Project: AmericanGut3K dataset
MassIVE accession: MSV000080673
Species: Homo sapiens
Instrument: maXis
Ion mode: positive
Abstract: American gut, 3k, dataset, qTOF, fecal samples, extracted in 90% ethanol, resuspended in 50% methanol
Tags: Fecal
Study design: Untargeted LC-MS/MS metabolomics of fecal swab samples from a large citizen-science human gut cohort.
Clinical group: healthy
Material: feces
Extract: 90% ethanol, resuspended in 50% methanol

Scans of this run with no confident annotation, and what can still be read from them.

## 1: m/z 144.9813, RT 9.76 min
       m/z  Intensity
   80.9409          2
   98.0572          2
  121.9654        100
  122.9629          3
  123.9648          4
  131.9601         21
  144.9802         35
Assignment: Likely inorganic or metal-containing ion.

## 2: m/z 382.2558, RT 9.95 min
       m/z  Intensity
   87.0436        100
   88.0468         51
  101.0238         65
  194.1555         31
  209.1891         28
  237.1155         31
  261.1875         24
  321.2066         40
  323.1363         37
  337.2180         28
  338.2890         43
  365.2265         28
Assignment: Small ions: 101.0238 C4H5O3+, 87.0436 C4H7O2+.

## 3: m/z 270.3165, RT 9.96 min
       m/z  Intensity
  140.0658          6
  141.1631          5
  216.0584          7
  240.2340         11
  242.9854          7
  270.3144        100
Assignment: Ion formula probably C18H40N+.
